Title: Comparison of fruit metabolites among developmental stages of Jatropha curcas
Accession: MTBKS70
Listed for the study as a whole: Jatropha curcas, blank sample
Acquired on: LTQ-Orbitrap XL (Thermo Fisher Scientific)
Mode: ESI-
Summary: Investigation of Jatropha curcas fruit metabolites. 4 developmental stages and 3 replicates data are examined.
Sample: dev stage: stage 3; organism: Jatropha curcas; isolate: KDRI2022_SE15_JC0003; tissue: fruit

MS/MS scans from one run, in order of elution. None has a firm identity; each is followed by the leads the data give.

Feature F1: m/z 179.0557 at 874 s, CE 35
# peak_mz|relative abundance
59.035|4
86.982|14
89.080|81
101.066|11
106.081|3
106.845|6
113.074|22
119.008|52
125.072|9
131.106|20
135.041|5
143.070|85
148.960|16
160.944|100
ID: Tentative composition C6H11O6-. This ion alone may not settle the call. Some main peaks are unassigned, so the spectrum may be mixed.

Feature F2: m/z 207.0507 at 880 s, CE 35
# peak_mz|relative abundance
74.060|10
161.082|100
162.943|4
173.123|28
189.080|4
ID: Tentative composition C7H11O7-. This ion alone may not settle the call. Some main peaks are unassigned, so the spectrum may be mixed.

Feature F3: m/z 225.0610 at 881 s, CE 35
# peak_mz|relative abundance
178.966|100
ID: Tentative composition C7H13O8-. A better scan would help confirm this. Some main peaks are unassigned, so the spectrum may be mixed.

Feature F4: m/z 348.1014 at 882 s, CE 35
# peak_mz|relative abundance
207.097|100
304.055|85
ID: [M-H]- of C16H19N3O4S; a weak lead is Ampicillin, CC1(C)SC2C(NC(=O)C(N)c3ccccc3)C(=O)N2C1C(=O)O or something close to it. A better scan would help confirm this.
Peak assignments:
- 207.097 C11H15N2S-
Ranked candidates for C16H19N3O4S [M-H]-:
- Ampicillin, CC1(C)SC2C(NC(=O)C(N)c3ccccc3)C(=O)N2C1C(=O)O 0.68
- Penicillin T, CC1(C)SC2C(NC(=O)Cc3ccc(N)cc3)C(=O)N2C1C(=O)O 0.03
- other 0.29

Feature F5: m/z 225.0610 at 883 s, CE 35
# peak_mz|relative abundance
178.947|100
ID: Tentative composition C7H13O8-. A better scan would help confirm this. Some main peaks are unassigned, so the spectrum may be mixed.

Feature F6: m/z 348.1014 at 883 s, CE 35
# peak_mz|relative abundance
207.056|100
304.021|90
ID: [M-H]- of C16H19N3O4S; a weak lead is Ampicillin, CC1(C)SC2C(NC(=O)C(N)c3ccccc3)C(=O)N2C1C(=O)O or something close to it.
Peak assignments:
- 207.056 C13H7N2O-
Ranked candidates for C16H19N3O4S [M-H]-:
- Ampicillin, CC1(C)SC2C(NC(=O)C(N)c3ccccc3)C(=O)N2C1C(=O)O 0.32
- other 0.68

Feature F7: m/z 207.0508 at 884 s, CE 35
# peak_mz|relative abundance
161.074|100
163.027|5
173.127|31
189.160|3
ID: Tentative composition C7H11O7-. This ion alone may not settle the call. Some main peaks are unassigned, so the spectrum may be mixed.

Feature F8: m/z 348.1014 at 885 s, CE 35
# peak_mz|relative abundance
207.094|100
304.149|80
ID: [M-H]- of C16H19N3O4S; a weak lead is Ampicillin, CC1(C)SC2C(NC(=O)C(N)c3ccccc3)C(=O)N2C1C(=O)O or something close to it. A better scan would help confirm this.
Peak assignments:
- 207.094 C14H11N2-
Ranked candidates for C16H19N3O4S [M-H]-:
- Ampicillin, CC1(C)SC2C(NC(=O)C(N)c3ccccc3)C(=O)N2C1C(=O)O 0.68
- Penicillin T, CC1(C)SC2C(NC(=O)Cc3ccc(N)cc3)C(=O)N2C1C(=O)O 0.03
- other 0.29
